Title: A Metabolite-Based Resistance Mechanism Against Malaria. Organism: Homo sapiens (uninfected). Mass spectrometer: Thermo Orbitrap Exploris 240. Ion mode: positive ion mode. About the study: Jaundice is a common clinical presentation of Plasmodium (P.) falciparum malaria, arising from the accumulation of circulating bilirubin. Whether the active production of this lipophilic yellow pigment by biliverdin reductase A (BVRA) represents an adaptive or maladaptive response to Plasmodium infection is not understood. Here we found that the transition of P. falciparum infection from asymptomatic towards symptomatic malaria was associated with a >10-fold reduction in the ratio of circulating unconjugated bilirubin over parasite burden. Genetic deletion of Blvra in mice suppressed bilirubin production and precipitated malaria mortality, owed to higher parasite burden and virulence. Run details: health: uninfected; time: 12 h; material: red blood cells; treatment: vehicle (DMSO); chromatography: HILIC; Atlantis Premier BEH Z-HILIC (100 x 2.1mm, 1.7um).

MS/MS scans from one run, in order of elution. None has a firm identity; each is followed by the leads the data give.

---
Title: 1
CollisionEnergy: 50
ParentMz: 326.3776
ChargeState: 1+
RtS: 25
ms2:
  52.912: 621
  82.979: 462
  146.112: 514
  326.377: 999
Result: Tentative composition C22H48N+. Much of the strong signal is not assigned to this ion. The spectrum may be mixed.

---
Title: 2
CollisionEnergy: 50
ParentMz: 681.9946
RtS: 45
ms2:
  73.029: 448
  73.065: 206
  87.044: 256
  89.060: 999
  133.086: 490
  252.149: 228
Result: Candidate ion formulas, none certain: C20H18N3O20P2+, score 0.53. If right, neutral C20H17N3O20P2, [M+H]+. If C20H18N3O20P2+: main product ions: 89.060 C4H9O2+, 87.044 C4H7O2+, 73.065 C4H9O+, 73.029 C3H5O2+. The spectrum may be mixed.

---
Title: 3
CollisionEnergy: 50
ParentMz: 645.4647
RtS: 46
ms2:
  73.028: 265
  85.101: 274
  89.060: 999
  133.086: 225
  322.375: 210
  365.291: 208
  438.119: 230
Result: Not annotated.

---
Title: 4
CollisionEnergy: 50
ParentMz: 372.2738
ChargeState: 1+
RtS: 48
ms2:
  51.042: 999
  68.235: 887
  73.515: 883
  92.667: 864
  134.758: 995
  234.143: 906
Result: Tentative composition C20H38NO5+. A better scan would help confirm this. Much of the strong signal is not assigned to this ion.

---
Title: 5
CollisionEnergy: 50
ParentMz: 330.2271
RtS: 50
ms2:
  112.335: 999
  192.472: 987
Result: Tentative composition C18H34NO2S+. What was isolated is the M+2 isotope of that ion.

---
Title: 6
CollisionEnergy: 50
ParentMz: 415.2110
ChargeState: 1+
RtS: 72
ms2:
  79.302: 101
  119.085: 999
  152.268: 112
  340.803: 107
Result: Ion formula C24H31O6+; adduct and structure open. A better scan would help confirm this. Estimated probability 0.97.
Ranked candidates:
Schizandrin, COc1cc2c(c(OC)c1OC)-c1c(cc(OC)c(OC)c1OC)CC(C)(O)C(C)C2 as [M+H-H2O]+ (30%)
CCc1ccc(C2OC3COC(c4ccc(CC)cc4)OC3C(C(O)CO)O2)cc1 as [M+H]+ (5%)
other (65%)
Peak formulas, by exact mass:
119.085: C9H11+

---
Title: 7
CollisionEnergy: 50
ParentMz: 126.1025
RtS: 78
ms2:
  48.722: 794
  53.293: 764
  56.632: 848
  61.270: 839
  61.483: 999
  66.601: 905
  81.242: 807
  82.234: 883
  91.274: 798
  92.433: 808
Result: Ion formula C6H12N3+; adduct and structure open. A better scan would help confirm this. Much of the strong signal is not assigned to this ion.

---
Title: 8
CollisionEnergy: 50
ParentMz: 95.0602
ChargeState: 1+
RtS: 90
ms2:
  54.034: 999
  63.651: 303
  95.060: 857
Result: Ion formula C5H7N2+; adduct and structure open. Another ion of the same compound would help confirm this. Estimated probability 0.98.
Peak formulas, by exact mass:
95.060: precursor
54.034: C3H4N+

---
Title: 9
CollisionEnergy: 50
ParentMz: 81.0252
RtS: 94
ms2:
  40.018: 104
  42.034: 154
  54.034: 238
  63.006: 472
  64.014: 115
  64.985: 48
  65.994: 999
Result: No confident match or formula. The spectrum may be mixed.

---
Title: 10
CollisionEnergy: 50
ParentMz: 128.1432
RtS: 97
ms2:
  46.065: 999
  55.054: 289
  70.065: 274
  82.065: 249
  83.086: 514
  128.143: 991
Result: Ion C8H18N+, likely [M+H]+ of C8H17N; structure open. Class: Organonitrogen compounds. Estimated probability 0.84. The spectrum may be mixed.
Ranked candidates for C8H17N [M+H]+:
N,N-Dimethylcyclohexanamine, CN(C)C1CCCCC1 (29%)
N-Ethylcyclohexylamine, CCNC1CCCCC1 (14%)
other (57%)
Peak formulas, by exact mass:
128.143: precursor
83.086: C6H11+
70.065: C4H8N+
55.054: C4H7+
46.065: C2H8N+

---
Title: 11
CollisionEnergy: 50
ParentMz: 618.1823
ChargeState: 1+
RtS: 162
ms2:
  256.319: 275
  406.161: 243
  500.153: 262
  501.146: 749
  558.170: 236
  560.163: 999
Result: Candidate ion formulas, none certain: C37H27F3N3OS+, score 0.23.

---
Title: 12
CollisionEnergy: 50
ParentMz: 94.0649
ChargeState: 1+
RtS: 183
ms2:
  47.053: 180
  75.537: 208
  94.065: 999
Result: Ion formula C6H8N+; adduct and structure open. Possibly formed in the source.

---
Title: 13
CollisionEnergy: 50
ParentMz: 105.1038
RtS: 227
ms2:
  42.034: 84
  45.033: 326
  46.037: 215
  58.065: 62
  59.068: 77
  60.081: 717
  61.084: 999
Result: No annotation. The spectrum may be mixed.

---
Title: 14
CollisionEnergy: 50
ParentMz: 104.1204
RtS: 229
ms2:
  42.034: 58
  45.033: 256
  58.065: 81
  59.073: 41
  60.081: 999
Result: No confident match or formula. The spectrum may be mixed.

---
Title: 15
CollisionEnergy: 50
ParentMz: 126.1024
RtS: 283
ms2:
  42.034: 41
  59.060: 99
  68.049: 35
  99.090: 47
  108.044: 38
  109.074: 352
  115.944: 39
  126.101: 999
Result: Unknown.
